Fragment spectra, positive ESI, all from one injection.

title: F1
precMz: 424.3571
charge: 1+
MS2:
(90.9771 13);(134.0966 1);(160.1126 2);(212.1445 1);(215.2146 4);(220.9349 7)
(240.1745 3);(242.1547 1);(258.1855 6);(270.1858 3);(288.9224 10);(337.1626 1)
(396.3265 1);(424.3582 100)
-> Tentative composition C29H46NO+. This ion alone may not settle the call. Retention 408 s. Collision energy 40.

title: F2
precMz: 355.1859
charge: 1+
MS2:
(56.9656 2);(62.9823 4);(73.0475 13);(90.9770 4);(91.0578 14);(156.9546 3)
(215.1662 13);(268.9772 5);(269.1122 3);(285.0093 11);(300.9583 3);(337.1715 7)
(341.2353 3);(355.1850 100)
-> Likely calcium adduct ion: CaC17H33NO2S+. Confidence 0.83. The spectrum may be mixed. Retention 408 s. Collision energy 40.

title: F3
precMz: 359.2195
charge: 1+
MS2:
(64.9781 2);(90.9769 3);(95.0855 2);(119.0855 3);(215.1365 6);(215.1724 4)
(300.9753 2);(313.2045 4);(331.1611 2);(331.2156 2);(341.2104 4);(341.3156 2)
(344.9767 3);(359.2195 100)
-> Neutral losses: H2O to 341.2104. Tentative composition C20H32NaO4+. Retention 408 s. Collision energy 40.

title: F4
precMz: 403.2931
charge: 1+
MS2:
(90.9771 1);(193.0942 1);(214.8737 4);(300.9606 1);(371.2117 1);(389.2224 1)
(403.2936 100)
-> Composition C22H40N2NaO3+; not identified further. This scan alone may not settle the call. Retention 409 s. Collision energy 40.

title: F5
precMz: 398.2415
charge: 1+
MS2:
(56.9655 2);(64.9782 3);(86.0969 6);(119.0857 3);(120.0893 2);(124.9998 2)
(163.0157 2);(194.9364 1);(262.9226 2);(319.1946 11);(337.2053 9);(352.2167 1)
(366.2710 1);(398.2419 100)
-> Composition C21H33N3NaO3+; not identified further. This ion alone may not settle the call. Retention 409 s. Collision energy 40.

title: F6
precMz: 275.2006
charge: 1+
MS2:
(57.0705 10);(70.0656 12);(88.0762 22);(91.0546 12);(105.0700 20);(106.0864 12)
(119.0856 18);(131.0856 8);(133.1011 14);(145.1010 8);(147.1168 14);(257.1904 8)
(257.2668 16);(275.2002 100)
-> Neutral losses: H2O to 257.1904. By mass alone: 147.1168 C11H15+, 145.1010 C11H13+, 133.1011 C10H13+, 119.0856 C9H11+, 105.0700 C8H9+, 91.0546 C7H7+, 70.0656 C4H8N+, 57.0705 C4H9+. Often a marker: 91.0546 (benzyl or tropylium), 70.0656 (proline immonium); isomers are possible. No formula scored well. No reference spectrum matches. The spectrum may be mixed. Retention 409 s. Collision energy 40.

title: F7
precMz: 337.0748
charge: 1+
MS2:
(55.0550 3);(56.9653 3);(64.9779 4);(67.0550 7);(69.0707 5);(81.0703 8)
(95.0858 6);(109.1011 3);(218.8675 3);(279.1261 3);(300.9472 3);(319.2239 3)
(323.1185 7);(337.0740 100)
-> By mass alone: 109.1011 C8H13+, 95.0858 C7H11+, 81.0703 C6H9+, 69.0707 C5H9+, 67.0550 C5H7+, 55.0550 C4H7+. No formula scored well. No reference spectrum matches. The spectrum may be mixed. Retention 409 s. Collision energy 40.

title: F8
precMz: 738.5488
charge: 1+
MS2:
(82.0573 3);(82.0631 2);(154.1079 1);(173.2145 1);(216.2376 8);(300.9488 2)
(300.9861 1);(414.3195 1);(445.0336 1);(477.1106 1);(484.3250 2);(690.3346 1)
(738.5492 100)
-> Tentative composition C40H77NNaO9+. This scan alone may not settle the call. Retention 409 s. Collision energy 40.

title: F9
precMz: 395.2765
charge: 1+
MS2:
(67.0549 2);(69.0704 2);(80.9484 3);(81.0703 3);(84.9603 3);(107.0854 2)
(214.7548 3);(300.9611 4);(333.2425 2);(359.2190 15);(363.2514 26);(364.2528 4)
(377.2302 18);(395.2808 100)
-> Neutral losses: CH4O to 363.2514. By mass alone: 107.0854 C8H11+, 81.0703 C6H9+, 69.0704 C5H9+, 67.0549 C5H7+. No formula scored well. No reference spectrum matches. The spectrum may be mixed. Retention 409 s. Collision energy 40.

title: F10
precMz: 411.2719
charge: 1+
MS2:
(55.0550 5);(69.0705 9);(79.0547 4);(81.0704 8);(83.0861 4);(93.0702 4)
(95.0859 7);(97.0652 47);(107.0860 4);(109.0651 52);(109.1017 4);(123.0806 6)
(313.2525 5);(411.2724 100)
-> By mass alone: 123.0806 C8H11O+, 109.0651 C7H9O+, 97.0652 C6H9O+, 95.0859 C7H11+, 83.0861 C6H11+, 81.0704 C6H9+, 69.0705 C5H9+, 55.0550 C4H7+. Ranked ion formulas (unconfirmed): C27H39OS+ (100% of fragment height). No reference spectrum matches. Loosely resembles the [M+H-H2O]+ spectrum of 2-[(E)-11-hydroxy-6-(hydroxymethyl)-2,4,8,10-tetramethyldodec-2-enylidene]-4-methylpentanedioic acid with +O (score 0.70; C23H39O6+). The spectrum may be mixed. Retention 410 s. Collision energy 40.

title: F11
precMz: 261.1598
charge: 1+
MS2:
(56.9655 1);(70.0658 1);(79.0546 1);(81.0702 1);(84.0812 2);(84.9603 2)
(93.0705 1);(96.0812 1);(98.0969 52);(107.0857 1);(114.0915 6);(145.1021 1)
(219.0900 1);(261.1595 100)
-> Likely formula C15H20N2O2 ([M+H]+, ion C15H21N2O2+). Confidence 0.85. The spectrum may be mixed. Retention 410 s. Collision energy 40.
Possible structures for C15H20N2O2 [M+H]+ (probability): Baptifoline, O=c1cccc2n1CC1CC2CN2CCC(O)CC12 0.06; O=c1cccc2n1CC1CC2CN2CCCCC12O 0.06; other 0.88

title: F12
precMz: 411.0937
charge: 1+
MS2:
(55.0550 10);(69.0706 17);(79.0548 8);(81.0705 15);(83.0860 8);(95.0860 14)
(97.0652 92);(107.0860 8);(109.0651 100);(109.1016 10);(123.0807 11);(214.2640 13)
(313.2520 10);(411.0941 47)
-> By mass alone: 123.0807 C8H11O+, 109.1016 C8H13+, 109.0651 C7H9O+, 97.0652 C6H9O+, 95.0860 C7H11+, 81.0705 C6H9+, 69.0706 C5H9+, 55.0550 C4H7+. Ranked ion formulas (unconfirmed): C18H19O11+ (87% of fragment height). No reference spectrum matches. The spectrum may be mixed. Retention 410 s. Collision energy 40.

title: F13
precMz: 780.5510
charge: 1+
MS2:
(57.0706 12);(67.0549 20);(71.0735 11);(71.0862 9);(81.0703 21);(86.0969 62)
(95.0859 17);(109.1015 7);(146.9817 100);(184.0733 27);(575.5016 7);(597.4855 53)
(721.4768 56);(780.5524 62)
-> Likely formula C42H80NO8P ([M+Na]+, ion C42H80NNaO8P+). Class: Glycerophospholipids. Confidence 0.89. Retention 410 s. Collision energy 40.

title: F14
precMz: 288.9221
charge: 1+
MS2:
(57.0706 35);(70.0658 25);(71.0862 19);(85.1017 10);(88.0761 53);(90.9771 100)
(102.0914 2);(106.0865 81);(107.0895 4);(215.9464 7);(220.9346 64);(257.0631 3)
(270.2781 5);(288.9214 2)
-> Reads as inorganic or metal-containing ion. Confidence 0.80. The spectrum may be mixed. Retention 410 s. Collision energy 40.

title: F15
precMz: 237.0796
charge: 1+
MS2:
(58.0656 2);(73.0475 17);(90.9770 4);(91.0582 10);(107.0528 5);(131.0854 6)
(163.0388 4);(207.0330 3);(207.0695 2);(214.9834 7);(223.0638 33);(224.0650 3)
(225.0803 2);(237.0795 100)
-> Reads as siloxane background ion. Confidence 0.95. The spectrum may be mixed. Retention 410 s. Collision energy 40.

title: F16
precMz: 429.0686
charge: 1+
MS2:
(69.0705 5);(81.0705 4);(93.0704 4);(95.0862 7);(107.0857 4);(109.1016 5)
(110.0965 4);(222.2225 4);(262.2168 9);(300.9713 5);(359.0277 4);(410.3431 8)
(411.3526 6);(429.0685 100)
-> By mass alone: 110.0965 C7H12N+, 109.1016 C8H13+, 107.0857 C8H11+, 95.0862 C7H11+, 93.0704 C7H9+, 81.0705 C6H9+, 69.0705 C5H9+. No formula scored well. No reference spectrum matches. The spectrum may be mixed. Retention 411 s. Collision energy 40.

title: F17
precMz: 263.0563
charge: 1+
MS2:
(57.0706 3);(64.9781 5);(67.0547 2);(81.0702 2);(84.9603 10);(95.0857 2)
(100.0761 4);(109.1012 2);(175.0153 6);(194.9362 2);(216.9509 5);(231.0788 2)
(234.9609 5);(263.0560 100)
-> By mass alone: 100.0761 C5H10NO+, 67.0547 C5H7+, 57.0706 C4H9+. No formula scored well. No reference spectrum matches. Retention 411 s. Collision energy 40.

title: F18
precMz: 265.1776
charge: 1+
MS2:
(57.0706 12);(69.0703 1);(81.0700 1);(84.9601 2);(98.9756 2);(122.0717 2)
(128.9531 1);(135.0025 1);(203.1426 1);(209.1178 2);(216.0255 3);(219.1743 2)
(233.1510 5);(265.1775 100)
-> Neutral losses: CH4O to 233.1510. Fragment formulas: 233.1510 C13H22NaO2+, 81.0700 C6H9+, 69.0703 C5H9+, 57.0706 C4H9+. Tentative composition C14H26NaO3+. Confidence 0.63. Retention 411 s. Collision energy 40.

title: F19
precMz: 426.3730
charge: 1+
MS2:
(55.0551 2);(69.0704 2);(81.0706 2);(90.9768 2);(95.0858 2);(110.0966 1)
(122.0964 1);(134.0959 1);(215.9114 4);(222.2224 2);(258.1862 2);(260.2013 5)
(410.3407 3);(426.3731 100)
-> Tentative composition C29H48NO+. This scan alone may not settle the call. Confidence 0.75. Retention 411 s. Collision energy 40.

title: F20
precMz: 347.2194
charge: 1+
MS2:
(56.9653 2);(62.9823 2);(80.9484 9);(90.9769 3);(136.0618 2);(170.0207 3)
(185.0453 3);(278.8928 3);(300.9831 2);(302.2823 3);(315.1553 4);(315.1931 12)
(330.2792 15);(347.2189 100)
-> Neutral losses: CH4O to 315.1931. Composition C19H32NaO4+; not identified further. This ion alone may not settle the call. Retention 411 s. Collision energy 40.

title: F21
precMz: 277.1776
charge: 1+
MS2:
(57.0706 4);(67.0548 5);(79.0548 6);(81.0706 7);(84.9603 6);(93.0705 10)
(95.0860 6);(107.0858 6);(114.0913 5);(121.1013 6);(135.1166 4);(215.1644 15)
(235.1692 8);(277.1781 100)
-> Tentative composition C15H26NaO3+. This scan alone may not settle the call. Confidence 0.71. The spectrum may be mixed. Retention 412 s. Collision energy 40.

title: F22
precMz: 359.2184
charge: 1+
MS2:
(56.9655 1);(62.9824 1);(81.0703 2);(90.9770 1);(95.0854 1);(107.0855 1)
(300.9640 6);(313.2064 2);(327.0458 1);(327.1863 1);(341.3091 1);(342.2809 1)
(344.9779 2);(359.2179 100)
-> By mass alone: 107.0855 C8H11+, 95.0854 C7H11+, 81.0703 C6H9+. No formula scored well. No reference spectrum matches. Retention 412 s. Collision energy 40.

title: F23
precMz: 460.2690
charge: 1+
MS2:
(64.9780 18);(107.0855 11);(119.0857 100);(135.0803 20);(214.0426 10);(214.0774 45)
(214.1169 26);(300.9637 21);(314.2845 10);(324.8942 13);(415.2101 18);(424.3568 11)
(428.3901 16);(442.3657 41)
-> By mass alone: 119.0857 C9H11+, 107.0855 C8H11+. No formula scored well. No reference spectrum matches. Retention 412 s. Collision energy 40.

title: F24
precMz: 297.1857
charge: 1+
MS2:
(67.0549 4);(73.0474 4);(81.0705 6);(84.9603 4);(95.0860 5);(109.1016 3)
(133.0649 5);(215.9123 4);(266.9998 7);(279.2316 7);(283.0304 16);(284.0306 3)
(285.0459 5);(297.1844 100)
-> Likely magnesium adduct ion: MgC14H29N2OS+. This scan alone may not settle the call. Confidence 0.93. Retention 412 s. Collision energy 40.

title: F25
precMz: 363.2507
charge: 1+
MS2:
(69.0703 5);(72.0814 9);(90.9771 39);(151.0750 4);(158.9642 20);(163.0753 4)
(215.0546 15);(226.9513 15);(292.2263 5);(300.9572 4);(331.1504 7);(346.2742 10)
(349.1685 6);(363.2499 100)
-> Composition C20H36NaO4+; not identified further. This ion alone may not settle the call. The spectrum may be mixed. Retention 412 s. Collision energy 40.

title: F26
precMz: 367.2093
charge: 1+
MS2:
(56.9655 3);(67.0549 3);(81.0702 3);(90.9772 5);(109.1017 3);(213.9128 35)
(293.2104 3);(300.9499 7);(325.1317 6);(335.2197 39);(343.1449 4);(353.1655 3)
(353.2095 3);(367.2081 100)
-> By mass alone: 109.1017 C8H13+, 81.0702 C6H9+, 67.0549 C5H7+. No formula scored well. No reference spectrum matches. The spectrum may be mixed. Retention 412 s. Collision energy 40.

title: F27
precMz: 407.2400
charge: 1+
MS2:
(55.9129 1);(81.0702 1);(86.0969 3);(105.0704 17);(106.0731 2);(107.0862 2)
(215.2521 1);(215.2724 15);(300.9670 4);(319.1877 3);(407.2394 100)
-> By mass alone: 107.0862 C8H11+, 105.0704 C8H9+, 86.0969 C5H12N+, 81.0702 C6H9+. Often a marker: 86.0969 (leucine or isoleucine immonium); isomers are possible. No formula scored well. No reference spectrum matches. Retention 413 s. Collision energy 40.

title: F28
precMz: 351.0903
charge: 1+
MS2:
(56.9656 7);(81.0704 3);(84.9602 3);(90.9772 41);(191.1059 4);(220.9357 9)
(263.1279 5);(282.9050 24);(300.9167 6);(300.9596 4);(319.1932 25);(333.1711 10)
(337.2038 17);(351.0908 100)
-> By mass alone: 81.0704 C6H9+. No formula scored well. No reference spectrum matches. The spectrum may be mixed. Retention 413 s. Collision energy 40.

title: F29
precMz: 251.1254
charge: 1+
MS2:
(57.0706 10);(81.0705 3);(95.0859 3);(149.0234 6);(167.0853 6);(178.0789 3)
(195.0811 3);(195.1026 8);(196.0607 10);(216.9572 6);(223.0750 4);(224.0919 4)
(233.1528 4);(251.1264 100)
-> Composition C12H20NaO4+; not identified further. This ion alone may not settle the call. The spectrum may be mixed. Retention 413 s. Collision energy 40.

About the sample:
Organism: Triticum aestivum
Acquired on: Thermo Q Exactive HF-X Orbitrap
Sample metadata: material: grain; method: positive polarity, C18; extract: 80% methanol; strain: Zhengmai 7698; sample source: wheat grains; cultivar: ZM7698
Data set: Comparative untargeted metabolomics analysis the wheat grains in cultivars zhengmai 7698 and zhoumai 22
